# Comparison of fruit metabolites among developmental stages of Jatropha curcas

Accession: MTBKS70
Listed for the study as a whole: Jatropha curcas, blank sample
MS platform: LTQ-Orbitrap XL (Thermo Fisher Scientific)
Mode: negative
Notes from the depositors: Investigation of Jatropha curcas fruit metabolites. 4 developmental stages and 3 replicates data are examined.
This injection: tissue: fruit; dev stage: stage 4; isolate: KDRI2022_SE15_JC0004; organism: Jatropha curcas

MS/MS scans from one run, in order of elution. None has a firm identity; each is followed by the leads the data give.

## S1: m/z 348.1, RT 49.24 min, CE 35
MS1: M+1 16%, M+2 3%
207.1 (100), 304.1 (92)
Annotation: Ion formula probably C16H18N3O4S-. A better scan would help confirm this.

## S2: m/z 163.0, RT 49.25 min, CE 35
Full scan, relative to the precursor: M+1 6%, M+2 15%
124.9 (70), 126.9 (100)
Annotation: Reads as inorganic or metal-containing ion. A better scan would help confirm this. (p = 0.78)

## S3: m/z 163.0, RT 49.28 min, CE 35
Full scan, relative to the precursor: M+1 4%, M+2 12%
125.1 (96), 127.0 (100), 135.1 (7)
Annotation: Reads as inorganic or metal-containing ion. A better scan would help confirm this. (p = 0.78)

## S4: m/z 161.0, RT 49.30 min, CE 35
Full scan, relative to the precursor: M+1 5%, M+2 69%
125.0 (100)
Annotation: Ion formula probably C6H3Cl2O-.

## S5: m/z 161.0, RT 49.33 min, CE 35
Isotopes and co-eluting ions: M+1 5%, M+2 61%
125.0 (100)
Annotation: Ion formula probably C6H3Cl2O-. Possibly formed in the source.

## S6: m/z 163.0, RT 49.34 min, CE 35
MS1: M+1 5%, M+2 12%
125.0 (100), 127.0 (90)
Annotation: Reads as inorganic or metal-containing ion. A better scan would help confirm this. (p = 0.78)

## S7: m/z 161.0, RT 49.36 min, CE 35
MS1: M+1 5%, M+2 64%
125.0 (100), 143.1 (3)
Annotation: Ion formula probably C6H3Cl2O-. Possibly formed in the source.

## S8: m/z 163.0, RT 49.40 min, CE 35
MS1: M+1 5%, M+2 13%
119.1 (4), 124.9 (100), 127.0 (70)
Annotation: Reads as inorganic or metal-containing ion. (p = 0.65)

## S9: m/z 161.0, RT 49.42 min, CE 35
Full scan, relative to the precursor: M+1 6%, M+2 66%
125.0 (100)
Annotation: The ion is C6H3Cl2O-. Possibly formed in the source.

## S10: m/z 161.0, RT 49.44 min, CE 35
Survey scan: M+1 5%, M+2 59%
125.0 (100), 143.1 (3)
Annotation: The ion is C6H3Cl2O-. Possibly formed in the source.

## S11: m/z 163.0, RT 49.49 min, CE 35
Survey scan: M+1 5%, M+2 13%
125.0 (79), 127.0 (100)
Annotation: Reads as inorganic or metal-containing ion. A better scan would help confirm this. (p = 0.78)

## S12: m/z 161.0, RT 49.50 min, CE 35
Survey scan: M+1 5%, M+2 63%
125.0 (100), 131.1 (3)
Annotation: The ion is C6H3Cl2O-. Possibly formed in the source.

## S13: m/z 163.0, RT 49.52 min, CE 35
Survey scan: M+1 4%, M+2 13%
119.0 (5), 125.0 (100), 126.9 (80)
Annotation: Reads as inorganic or metal-containing ion. A better scan would help confirm this. (p = 0.78)

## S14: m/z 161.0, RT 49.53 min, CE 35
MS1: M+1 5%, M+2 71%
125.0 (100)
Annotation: Ion formula probably C6H3Cl2O-. Possibly formed in the source.

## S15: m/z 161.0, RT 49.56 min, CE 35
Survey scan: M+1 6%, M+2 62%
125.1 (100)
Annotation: Ion formula probably C6H3Cl2O-. Possibly formed in the source.

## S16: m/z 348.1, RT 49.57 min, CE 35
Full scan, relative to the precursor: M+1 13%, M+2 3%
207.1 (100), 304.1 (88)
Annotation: Ion formula probably C16H18N3O4S-. A better scan would help confirm this.
